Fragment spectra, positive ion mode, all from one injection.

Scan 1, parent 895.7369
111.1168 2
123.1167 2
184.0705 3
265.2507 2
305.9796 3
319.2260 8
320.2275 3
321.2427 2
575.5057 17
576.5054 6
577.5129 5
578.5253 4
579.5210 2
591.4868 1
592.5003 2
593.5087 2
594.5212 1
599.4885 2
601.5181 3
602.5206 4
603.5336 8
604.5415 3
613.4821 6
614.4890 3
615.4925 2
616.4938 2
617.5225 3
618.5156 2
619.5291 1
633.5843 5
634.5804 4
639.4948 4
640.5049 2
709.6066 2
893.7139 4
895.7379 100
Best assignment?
By mass alone: 123.1167 C9H15+, 111.1168 C8H15+. Retention time: 10.2 min.

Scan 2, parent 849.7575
95.0890 5
123.1157 5
237.2201 7 C16H29O+
239.2361 11 C16H31O+
265.2504 8
279.2290 5
311.2625 4
313.2699 6
339.2929 8
547.4787 5
549.4876 100 C35H65O4+
550.4930 47
551.5046 20 C35H67O4+
552.5040 10
565.4833 8 C35H65O5+
567.5011 5 C35H67O5+
575.5035 38 C37H67O4+
576.5068 19
577.5189 61 C37H69O4+
578.5280 21
579.5308 9
591.5081 10
592.4995 4
603.5413 16
604.5417 4
605.5536 7 C39H73O4+
661.6039 4
845.7166 6
846.7201 10
847.7153 6
847.7578 4
Best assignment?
Best ion formula, uncertain: C53H101O7+. Retention time: 10.8 min.

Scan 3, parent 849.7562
237.2197 5
239.2365 5 C16H31O+
265.2526 9 C18H33O+
313.2716 7 C19H37O3+
339.2893 5 C21H39O3+
549.4907 100 C35H65O4+
550.4918 29
551.5021 39 C35H67O4+
552.5027 12
553.5064 4
563.4728 6
565.4797 6 C35H65O5+
567.4976 5 C35H67O5+
568.4958 5
575.5013 43 C37H67O4+
576.5085 20 C37H68O4+•
577.5184 54 C37H69O4+
578.5224 25
579.5370 4 C37H71O4+
591.4975 9 C37H67O5+
593.5213 8
603.5363 16 C39H71O4+
604.5370 6
605.5547 7
831.7465 5 C53H99O6+
845.7219 4
846.7156 9
Best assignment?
Best ion formula, uncertain: C53H101O7+. Retention time: 10.8 min.

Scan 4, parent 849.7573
95.0858 6 C7H11+
109.1012 8 C8H13+
149.1306 5
239.2367 10 C16H31O+
265.2507 6
313.2750 5 C19H37O3+
339.2852 6
547.4799 7
549.4899 100 C35H65O4+
550.4908 45
551.5027 48 C35H67O4+
552.5091 11
553.5187 5 C35H69O4+
563.4805 4
565.4805 7 C35H65O5+
575.5016 51 C37H67O4+
576.5095 22 C37H68O4+•
577.5203 60 C37H69O4+
578.5191 29
579.5257 9
591.4880 7
593.5079 4
603.5287 16
604.5375 5
605.5394 7
606.5460 4
831.7525 6
846.7159 6
847.7133 7
What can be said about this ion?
Best ion formula, uncertain: C53H101O7+. Retention time: 10.9 min.

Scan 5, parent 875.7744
83.0879 6
95.0853 4 C7H11+
135.1159 4 C10H15+
147.1197 4
239.2370 8 C16H31O+
265.2528 6 C18H33O+
279.2301 4 C18H31O2+
313.2755 6 C19H37O3+
337.2722 6 C21H37O3+
339.2899 10 C21H39O3+
575.5055 79 C37H67O4+
576.5091 30
577.5219 100 C37H69O4+
578.5236 31
579.5240 6
591.4972 18 C37H67O5+
592.4872 7
593.5110 10 C37H69O5+
594.5153 4
601.5166 35 C39H69O4+
602.5211 14
603.5322 19 C39H71O4+
604.5323 6
605.5315 4 C35H73O7+
617.5103 8 C39H69O5+
871.7440 5
872.7387 15
873.7443 6
What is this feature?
Ion C55H103O7+, likely [M+H]+ of C55H102O7; structure open. Retention time: 11.2 min.
Ranked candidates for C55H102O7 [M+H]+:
CCCCCC=CCC=CCCCCCCCC(=O)OC(CO)COC(=O)CCCCCCCC(CCCCCCCCC)OC(=O)CCCCCCCCCCCCCCC, p=0.05
CCCCCC=CCC=CCCCCCCCC(=O)OCC(CO)OC(=O)CCCCCC(CCCCCCCCCCC)OC(=O)CCCCCCCCCCCCCCC, p=0.04
CCCCCC=CCC=CCCCCCCCC(=O)OC(CO)COC(=O)CCCCCC(CCCCCCCCCCC)OC(=O)CCCCCCCCCCCCCCC, p=0.04
other, p=0.87

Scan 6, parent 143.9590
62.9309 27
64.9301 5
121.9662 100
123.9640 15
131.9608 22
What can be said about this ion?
Likely inorganic or metal-containing ion. Retention time: 11.3 min.

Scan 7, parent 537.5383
281.2945 14 C18H37N2+
282.2804 100 C18H36NO+
283.2822 13
299.3052 21 C18H39N2O+
Identity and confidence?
Tentatively N-[2-(hexadecanoylamino)ethyl]hexadecanamide, CCCCCCCCCCCCCCCC(=O)NCCNC(=O)CCCCCCCCCCCCCCC or a related isomer (C34H68N2O2, [M+H]+). Likely class: Fatty Acyls. Retention time: 12.0 min.
Ranked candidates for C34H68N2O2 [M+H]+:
N-[2-(hexadecanoylamino)ethyl]hexadecanamide, CCCCCCCCCCCCCCCC(=O)NCCNC(=O)CCCCCCCCCCCCCCC, p=0.68
other, p=0.32

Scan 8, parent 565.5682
281.2950 14 C18H37N2+
282.2801 99 C18H36NO+
283.2805 17
299.3063 23 C18H39N2O+
309.3252 17 C20H41N2+
310.3105 100 C20H40NO+
311.3132 18
327.3386 21 C20H43N2O+
328.3407 8
565.5658 12 precursor
What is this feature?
Tentatively N-[2-(hexadecanoylamino)ethyl]octadecanamide, CCCCCCCCCCCCCCCCCC(=O)NCCNC(=O)CCCCCCCCCCCCCCC or a related isomer (C36H72N2O2, [M+H]+). Likely class: Fatty Acyls. Retention time: 13.1 min.
Ranked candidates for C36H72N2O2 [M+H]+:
N-[2-(hexadecanoylamino)ethyl]octadecanamide, CCCCCCCCCCCCCCCCCC(=O)NCCNC(=O)CCCCCCCCCCCCCCC, p=0.64
other, p=0.36

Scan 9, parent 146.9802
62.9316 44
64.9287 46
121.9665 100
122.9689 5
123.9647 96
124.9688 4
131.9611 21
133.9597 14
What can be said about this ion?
Likely inorganic or metal-containing ion. Retention time: 13.1 min.

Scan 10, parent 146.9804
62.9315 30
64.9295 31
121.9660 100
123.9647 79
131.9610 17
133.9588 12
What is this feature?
Likely inorganic or metal-containing ion. Retention time: 13.1 min.

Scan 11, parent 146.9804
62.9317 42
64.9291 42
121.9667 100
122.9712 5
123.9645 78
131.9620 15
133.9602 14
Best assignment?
Likely inorganic or metal-containing ion. Retention time: 13.2 min.

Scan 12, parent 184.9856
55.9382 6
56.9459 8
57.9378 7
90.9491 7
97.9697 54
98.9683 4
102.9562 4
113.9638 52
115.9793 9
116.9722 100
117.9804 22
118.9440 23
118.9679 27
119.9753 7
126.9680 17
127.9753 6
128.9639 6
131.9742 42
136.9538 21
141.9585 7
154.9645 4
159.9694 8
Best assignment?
Likely inorganic or metal-containing ion. A better scan would help confirm this. Retention time: 13.3 min.

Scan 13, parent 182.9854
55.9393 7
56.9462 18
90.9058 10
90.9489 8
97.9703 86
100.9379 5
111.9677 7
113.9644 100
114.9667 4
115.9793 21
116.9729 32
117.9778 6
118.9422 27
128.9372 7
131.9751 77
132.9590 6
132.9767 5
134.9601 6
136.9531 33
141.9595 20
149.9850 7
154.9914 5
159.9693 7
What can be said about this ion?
Likely inorganic or metal-containing ion. Retention time: 13.4 min.

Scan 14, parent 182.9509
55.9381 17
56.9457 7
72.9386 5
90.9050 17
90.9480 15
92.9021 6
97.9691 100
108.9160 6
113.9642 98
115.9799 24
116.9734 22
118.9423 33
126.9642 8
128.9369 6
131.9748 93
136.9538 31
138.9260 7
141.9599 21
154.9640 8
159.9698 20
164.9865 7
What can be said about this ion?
Likely inorganic or metal-containing ion. Retention time: 13.5 min.

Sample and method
Source given for the study: food metagenome
Mass spectrometer: maXis
Study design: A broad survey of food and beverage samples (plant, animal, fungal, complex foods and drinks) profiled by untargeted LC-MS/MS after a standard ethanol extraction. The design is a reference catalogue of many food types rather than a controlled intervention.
Sample metadata: setting: liquid; food category: food_source_plant; material: Rapeseed_oil; extract: ethanol-water (9:1); method: C18 reverse phase UHPLC, ESI positive, Bruker maXis impact HD
Study: GFOP - Food - Beverage - Data set 1
